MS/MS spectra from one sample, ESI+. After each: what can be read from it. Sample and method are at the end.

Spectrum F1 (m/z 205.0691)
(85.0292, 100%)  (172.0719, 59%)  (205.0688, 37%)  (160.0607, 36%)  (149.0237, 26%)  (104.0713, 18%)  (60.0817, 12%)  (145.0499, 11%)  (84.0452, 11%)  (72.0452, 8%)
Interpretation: Ion formula C6H14NaO6+; adduct and structure open. A better scan would help confirm this. Retention time: 1.6 min.

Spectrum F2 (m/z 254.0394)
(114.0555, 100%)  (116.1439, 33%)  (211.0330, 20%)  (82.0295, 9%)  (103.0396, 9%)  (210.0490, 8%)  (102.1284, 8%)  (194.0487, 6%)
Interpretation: Small ions: 103.0396 C4H7O3+. No confident formula. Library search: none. Retention time: 1.7 min.

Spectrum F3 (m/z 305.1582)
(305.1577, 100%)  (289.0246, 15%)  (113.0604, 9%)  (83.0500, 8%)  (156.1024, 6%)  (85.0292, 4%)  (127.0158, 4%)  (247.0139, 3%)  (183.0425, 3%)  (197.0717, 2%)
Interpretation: Small ions: 85.0292 C4H5O2+, 83.0500 C5H7O+. No confident formula. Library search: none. Retention time: 1.7 min.

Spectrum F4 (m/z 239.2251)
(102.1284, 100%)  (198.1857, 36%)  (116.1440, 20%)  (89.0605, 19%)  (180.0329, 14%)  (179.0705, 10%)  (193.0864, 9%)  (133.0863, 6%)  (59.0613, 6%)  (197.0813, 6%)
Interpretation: Small ions: 116.1440 C7H18N+, 102.1284 C6H16N+, 59.0613 C2H7N2+. No confident formula. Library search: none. Retention time: 1.7 min.

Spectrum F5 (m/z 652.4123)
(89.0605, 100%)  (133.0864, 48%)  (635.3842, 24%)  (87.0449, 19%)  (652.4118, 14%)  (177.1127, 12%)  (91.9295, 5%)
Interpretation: [M+NH4]+ of C28H58O15, probably HO-PEG14-OH, OCCOCCOCCOCCOCCOCCOCCOCCOCCOCCOCCOCCOCCOCCO. Likely class: Organooxygen compounds. (p = 0.84). Retention time: 1.7 min.
Ranked candidates for C28H58O15 [M+NH4]+: HO-PEG14-OH, OCCOCCOCCOCCOCCOCCOCCOCCOCCOCCOCCOCCOCCOCCO: 0.84; not listed: 0.16
Peak formulas, by exact mass: 652.4118: C28H62NO15+ precursor; 177.1127: C8H17O4+ from *CCOCCOCCOCCO; 133.0864: C6H13O3+ from *CCOCCOCCO; 89.0605: C4H9O2+ from *CCOCCO; 87.0449: C4H7O2+

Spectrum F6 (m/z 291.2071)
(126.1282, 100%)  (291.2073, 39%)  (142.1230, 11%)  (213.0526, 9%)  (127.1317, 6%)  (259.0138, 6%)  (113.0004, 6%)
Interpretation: Ion C17H27N2O2+, likely [M+H]+ of C17H26N2O2; structure open. (p = 0.82). Retention time: 1.8 min.
Peak formulas, by exact mass: 291.2073: C17H27N2O2+ precursor; 142.1230: C8H16NO+; 126.1282: C8H16N+

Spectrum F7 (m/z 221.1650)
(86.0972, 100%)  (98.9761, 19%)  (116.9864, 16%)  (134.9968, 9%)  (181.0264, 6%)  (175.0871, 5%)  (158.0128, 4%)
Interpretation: [M+H]+ of C13H20N2O, probably prilocaine, CCCNC(C)C(=O)Nc1ccccc1C. Likely class: Carboxylic acids and derivatives. (p = 0.84). Retention time: 1.7 min.
Ranked candidates for C13H20N2O [M+H]+: prilocaine, CCCNC(C)C(=O)Nc1ccccc1C: 0.84; 2-(diethylamino)-N-(2-methylphenyl)acetamide, CCN(CC)CC(=O)Nc1ccccc1C: 0.05; not listed: 0.11
Peak formulas, by exact mass: 86.0972: C5H12N+ from *C(C)NCCC

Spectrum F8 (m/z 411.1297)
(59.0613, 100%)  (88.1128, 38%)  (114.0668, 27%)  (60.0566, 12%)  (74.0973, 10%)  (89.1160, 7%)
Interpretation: Small ions: 88.1128 C5H14N+, 74.0973 C4H12N+, 59.0613 C2H7N2+. No confident formula. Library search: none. Retention time: 1.7 min.

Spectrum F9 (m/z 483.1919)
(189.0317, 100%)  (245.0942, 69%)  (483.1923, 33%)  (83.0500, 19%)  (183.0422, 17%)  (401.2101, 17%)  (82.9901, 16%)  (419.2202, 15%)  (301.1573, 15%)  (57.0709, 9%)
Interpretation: Reads as metal adduct ion. (p = 0.58). Retention time: 1.8 min.

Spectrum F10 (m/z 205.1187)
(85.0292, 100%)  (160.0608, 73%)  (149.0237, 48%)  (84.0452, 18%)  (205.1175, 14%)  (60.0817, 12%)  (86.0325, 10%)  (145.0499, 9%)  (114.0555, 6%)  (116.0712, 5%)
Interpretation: Tentative composition C8H17N2O4+. This spectrum alone may not be enough to confirm it. (p = 0.73). Retention time: 1.6 min.
Peak formulas, by exact mass: 205.1175: C8H17N2O4+ precursor; 160.0608: C6H10NO4+; 145.0499: C6H9O4+; 116.0712: C5H10NO2+; 114.0555: C5H8NO2+; 85.0292: C4H5O2+; 84.0452: C4H6NO+; 60.0817: C3H10N+

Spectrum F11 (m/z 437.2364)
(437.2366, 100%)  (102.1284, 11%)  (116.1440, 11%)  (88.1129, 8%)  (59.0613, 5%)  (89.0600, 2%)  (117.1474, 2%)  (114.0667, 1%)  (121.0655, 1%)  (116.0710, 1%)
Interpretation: Small ions: 116.1440 C7H18N+, 116.0710 C5H10NO2+, 102.1284 C6H16N+, 89.0600 C4H9O2+, 88.1129 C5H14N+, 59.0613 C2H7N2+. No confident formula. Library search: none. Retention time: 1.7 min.

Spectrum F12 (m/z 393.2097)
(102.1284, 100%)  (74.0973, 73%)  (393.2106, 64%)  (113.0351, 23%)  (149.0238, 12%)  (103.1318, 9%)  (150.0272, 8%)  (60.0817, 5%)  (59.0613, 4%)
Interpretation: Ion formula C16H34NaO9+; adduct and structure open. Another ion of the same compound would help confirm this. Some main peaks are unassigned, so the spectrum may be mixed. Retention time: 1.7 min.

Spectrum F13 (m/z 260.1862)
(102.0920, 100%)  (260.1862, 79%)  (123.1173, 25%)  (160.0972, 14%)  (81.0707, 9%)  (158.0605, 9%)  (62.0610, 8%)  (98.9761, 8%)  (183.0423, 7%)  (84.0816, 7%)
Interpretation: Tentative composition C13H26NO4+. (p = 0.53). Retention time: 1.8 min.
Peak formulas, by exact mass: 260.1862: C13H26NO4+ precursor; 160.0972: C7H14NO3+; 123.1173: C9H15+; 102.0920: C5H12NO+; 84.0816: C5H10N+; 81.0707: C6H9+; 62.0610: C2H8NO+

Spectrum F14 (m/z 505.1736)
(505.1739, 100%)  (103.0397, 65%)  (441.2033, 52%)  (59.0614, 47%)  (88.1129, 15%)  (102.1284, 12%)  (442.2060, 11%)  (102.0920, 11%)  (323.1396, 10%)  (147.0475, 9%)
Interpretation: Small ions: 103.0397 C4H7O3+, 102.1284 C6H16N+, 88.1129 C5H14N+, 59.0614 C2H7N2+. No confident formula. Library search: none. Retention time: 1.8 min.

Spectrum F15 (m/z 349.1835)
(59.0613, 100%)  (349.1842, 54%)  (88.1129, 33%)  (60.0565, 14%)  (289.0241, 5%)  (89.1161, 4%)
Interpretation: Tentative composition C14H30NaO8+. Another ion of the same compound would help confirm this. Some main peaks are unassigned, so the spectrum may be mixed. Retention time: 1.7 min.

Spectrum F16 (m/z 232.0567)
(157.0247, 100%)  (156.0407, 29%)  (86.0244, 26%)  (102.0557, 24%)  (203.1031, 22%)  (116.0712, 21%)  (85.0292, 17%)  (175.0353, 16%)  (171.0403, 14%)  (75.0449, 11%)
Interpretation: Tentative composition C7H10N3O6+. (p = 0.51). Retention time: 1.7 min.
Peak formulas, by exact mass: 175.0353: C5H7N2O5+; 171.0403: C6H7N2O4+; 157.0247: C5H5N2O4+; 156.0407: C5H6N3O3+; 116.0712: C5H10NO2+; 102.0557: C4H8NO2+; 86.0244: C3H4NO2+; 85.0292: C4H5O2+; 75.0449: C3H7O2+

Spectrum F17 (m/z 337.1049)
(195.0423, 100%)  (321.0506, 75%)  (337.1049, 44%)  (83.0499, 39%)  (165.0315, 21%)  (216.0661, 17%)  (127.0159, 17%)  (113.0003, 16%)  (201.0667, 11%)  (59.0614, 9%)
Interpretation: Ion C15H22KO6+, likely [M+K]+ of C15H22O6; structure open. Another ion of the same compound would help confirm this. (p = 0.86). Retention time: 1.7 min.
Peak formulas, by exact mass: 337.1049: C15H22KO6+ precursor; 195.0423: C8H12KO3+; 165.0315: C7H10KO2+; 127.0159: C4H8KO2+; 113.0003: C3H6KO2+; 83.0499: C5H7O+

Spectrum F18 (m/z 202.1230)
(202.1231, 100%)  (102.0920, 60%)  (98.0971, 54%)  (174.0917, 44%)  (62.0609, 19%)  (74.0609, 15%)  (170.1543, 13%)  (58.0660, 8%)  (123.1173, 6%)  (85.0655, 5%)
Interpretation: Ion C13H16NO+, likely [M+H]+ of C13H15NO; structure open. A better scan would help confirm this. (p = 0.71). Retention time: 1.7 min.
Ranked candidates for C13H15NO [M+H]+: 6-ethoxy-2,4-dimethylquinoline, CCOc1ccc2nc(C)cc(C)c2c1: 0.41; not listed: 0.59
Peak formulas, by exact mass: 202.1231: C13H16NO+ precursor; 174.0917: C11H12NO+; 102.0920: C5H12NO+; 98.0971: C6H12N+; 85.0655: C5H9O+; 74.0609: C3H8NO+; 62.0609: C2H8NO+; 58.0660: C3H8N+

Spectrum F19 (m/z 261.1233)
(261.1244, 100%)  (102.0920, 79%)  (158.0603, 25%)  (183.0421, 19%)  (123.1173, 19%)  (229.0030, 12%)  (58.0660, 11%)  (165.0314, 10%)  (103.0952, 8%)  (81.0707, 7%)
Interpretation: Tentative composition C14H17N2O3+. A better scan would help confirm this. (p = 0.78). Retention time: 1.6 min.
Peak formulas, by exact mass: 261.1244: C14H17N2O3+ precursor; 165.0314: C7H5N2O3+; 158.0603: C10H8NO+; 102.0920: C5H12NO+; 81.0707: C6H9+; 58.0660: C3H8N+

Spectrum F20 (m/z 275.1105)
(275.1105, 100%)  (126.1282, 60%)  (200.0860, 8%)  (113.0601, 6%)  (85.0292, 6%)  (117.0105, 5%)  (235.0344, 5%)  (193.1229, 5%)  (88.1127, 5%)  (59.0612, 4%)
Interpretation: Small ions: 88.1127 C5H14N+, 85.0292 C4H5O2+, 59.0612 C2H7N2+. No confident formula. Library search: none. Retention time: 1.7 min.

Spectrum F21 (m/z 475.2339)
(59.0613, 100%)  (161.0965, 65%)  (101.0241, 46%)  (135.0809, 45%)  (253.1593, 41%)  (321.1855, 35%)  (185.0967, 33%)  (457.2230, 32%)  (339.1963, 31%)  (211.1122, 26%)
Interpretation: [M+H]+ of C26H34O8; best candidate, uncertain: Methylprednisolone hemisuccinate, CC1CC2C(C(O)CC3(C)C2CCC3(O)C(=O)COC(=O)CCC(=O)O)C2(C)C=CC(=O)C=C12. Likely class: Steroids and steroid derivatives. (p = 0.55). Retention time: 1.8 min.
Ranked candidates for C26H34O8 [M+H]+: Methylprednisolone hemisuccinate, CC1CC2C(C(O)CC3(C)C2CCC3(O)C(=O)COC(=O)CCC(=O)O)C2(C)C=CC(=O)C=C12: 0.55; CC1CC2C(C(OC(=O)CCC(=O)O)CC3(C)C2CCC3(O)C(=O)CO)C2(C)C=CC(=O)C=C12: 0.10; CC1CC2C(C(O)CC3(C)C2CCC3(OC(=O)CCC(=O)O)C(=O)CO)C2(C)C=CC(=O)C=C12: 0.09; CC1=CC(=O)C=C2CCC3C(C(O)CC4(C)C3CCC4(O)C(=O)COC(=O)CCC(=O)O)C12C: 0.04; not listed: 0.22
Peak formulas, by exact mass: 457.2230: C26H33O7+; 339.1963: C22H27O3+; 321.1855: C22H25O2+; 253.1593: C18H21O+; 211.1122: C15H15O+; 185.0967: C13H13O+; 161.0965: C11H13O+; 135.0809: C9H11O+; 101.0241: C4H5O3+

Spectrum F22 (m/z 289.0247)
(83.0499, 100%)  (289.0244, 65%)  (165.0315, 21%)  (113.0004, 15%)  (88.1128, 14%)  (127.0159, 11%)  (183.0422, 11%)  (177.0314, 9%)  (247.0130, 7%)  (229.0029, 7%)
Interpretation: [M+H]+ of C7H14O8P2; a weak lead is COP1(=O)OCC2(CO1)COP(=O)(OC)OC2 or something close to it. (p = 0.52). Retention time: 1.6 min.
Ranked candidates for C7H14O8P2 [M+H]+: COP1(=O)OCC2(CO1)COP(=O)(OC)OC2: 0.40; not listed: 0.60
Peak formulas, by exact mass: 289.0244: C7H15O8P2+ precursor; 247.0130: C5H13O7P2+; 229.0029: C5H11O6P2+; 183.0422: C5H12O5P+; 177.0314: C6H10O4P+; 165.0315: C5H10O4P+; 127.0159: C2H8O4P+; 113.0004: CH6O4P+; 83.0499: C5H7O+

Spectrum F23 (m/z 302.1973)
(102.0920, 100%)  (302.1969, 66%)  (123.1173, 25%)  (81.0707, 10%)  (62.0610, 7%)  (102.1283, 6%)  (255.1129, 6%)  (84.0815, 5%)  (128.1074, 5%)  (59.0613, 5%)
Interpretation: [M+H]+ of C15H27NO5; best candidate, uncertain: CC1(C)CC(OC(=O)CCC(=O)O)CC(C)(C)N1CCO. (p = 0.64). Retention time: 1.7 min.
Ranked candidates for C15H27NO5 [M+H]+: CC1(C)CC(OC(=O)CCC(=O)O)CC(C)(C)N1CCO: 0.64; CC1(C)CC(O)CC(C)(C)N1CCOC(=O)CCC(=O)O: 0.05; CCON1C(C)(C)CC(OC(=O)CCC(=O)O)CC1(C)C: 0.04; CC(O)N1C(C)(C)CC(OC(=O)CCC(=O)O)CC1(C)C: 0.03; not listed: 0.24
Peak formulas, by exact mass: 302.1969: C15H28NO5+ precursor; 128.1074: C7H14NO+; 123.1173: C9H15+; 102.1283: C6H16N+; 102.0920: C5H12NO+; 84.0815: C5H10N+; 81.0707: C6H9+; 62.0610: C2H8NO+

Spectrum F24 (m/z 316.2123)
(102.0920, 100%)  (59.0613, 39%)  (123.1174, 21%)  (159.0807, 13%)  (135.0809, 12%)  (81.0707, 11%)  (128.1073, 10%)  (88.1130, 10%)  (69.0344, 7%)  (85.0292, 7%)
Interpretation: Tentative composition C16H30NO5+. A better scan would help confirm this. (p = 0.83). Retention time: 1.8 min.
Peak formulas, by exact mass: 159.0807: C11H11O+; 135.0809: C9H11O+; 128.1073: C7H14NO+; 123.1174: C9H15+; 102.0920: C5H12NO+; 88.1130: C5H14N+; 85.0292: C4H5O2+; 81.0707: C6H9+; 69.0344: C4H5O+

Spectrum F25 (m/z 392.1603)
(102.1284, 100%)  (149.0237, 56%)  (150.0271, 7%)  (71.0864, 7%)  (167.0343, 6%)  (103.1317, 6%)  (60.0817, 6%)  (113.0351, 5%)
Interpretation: Ion C21H27ClNO4+, likely [M+H]+ of C21H26ClNO4; structure open. Likely class: Isoquinolines and derivatives. A better scan would help confirm this. (p = 0.85). Retention time: 1.7 min.
Ranked candidates for C21H26ClNO4 [M+H]+: COc1cc(Cl)c(CC2c3cc(OC)c(OC)cc3CCN2C)cc1OC: 0.12; COc1cc2c(cc1OC)C(Cc1ccc(OC)c(OC)c1Cl)N(C)CC2 (in silico): 0.03; not listed: 0.85
Peak formulas, by exact mass: 167.0343: C8H7O4+; 149.0237: C8H5O3+; 102.1284: C6H16N+; 71.0864: C5H11+; 60.0817: C3H10N+

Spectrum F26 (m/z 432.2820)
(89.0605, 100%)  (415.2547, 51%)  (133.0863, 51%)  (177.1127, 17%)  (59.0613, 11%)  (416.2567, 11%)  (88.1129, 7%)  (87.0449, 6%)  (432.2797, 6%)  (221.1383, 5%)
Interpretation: [M+NH4]+ of C18H38O10, probably Nonaethylene glycol, OCCOCCOCCOCCOCCOCCOCCOCCOCCO. Likely class: Organooxygen compounds. (p = 0.86). Retention time: 1.7 min.
Ranked candidates for C18H38O10 [M+NH4]+: Nonaethylene glycol, OCCOCCOCCOCCOCCOCCOCCOCCOCCO: 0.86; not listed: 0.14
Peak formulas, by exact mass: 432.2797: C18H42NO10+ precursor; 415.2547: C18H39O10+; 221.1383: C10H21O5+ from *CCOCCOCCOCCOCCO; 177.1127: C8H17O4+ from *CCOCCOCCOCCO; 133.0863: C6H13O3+ from *CCOCCOCCO; 89.0605: C4H9O2+ from *CCOCCO; 87.0449: C4H7O2+

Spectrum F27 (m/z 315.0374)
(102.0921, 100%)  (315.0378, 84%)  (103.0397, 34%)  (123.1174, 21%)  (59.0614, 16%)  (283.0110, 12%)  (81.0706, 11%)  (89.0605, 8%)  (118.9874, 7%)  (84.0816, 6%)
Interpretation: Tentative composition C7H18NaO8P2+. Retention time: 1.7 min.

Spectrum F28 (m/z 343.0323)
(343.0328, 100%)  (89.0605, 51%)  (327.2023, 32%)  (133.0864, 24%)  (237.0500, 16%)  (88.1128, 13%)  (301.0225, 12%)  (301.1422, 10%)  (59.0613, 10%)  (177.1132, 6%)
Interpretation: Precursor loses C2H2O to 301.0225. Small ions: 89.0605 C4H9O2+, 88.1128 C5H14N+, 59.0613 C2H7N2+. No confident formula. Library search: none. Retention time: 1.7 min.

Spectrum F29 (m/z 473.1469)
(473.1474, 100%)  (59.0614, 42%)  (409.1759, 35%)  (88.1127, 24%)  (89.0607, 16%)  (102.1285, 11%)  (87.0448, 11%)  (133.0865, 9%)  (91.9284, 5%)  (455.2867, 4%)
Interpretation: Small ions: 102.1285 C6H16N+, 89.0607 C4H9O2+, 88.1127 C5H14N+, 87.0448 C4H7O2+, 59.0614 C2H7N2+. Candidate ion formulas, none certain: C16H31N2O10P2+, score 0.08; C21H27N2NaO7P+, score 0.08. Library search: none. Retention time: 1.8 min.

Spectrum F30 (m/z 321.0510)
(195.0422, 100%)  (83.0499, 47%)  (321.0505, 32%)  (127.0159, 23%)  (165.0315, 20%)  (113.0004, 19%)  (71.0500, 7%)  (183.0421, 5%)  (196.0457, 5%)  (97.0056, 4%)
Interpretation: Small ions: 83.0499 C5H7O+, 71.0500 C4H7O+. No confident formula. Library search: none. Retention time: 1.6 min.

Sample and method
Source: Homo sapiens
Mass spectrometer: Q-Exactive
Preparation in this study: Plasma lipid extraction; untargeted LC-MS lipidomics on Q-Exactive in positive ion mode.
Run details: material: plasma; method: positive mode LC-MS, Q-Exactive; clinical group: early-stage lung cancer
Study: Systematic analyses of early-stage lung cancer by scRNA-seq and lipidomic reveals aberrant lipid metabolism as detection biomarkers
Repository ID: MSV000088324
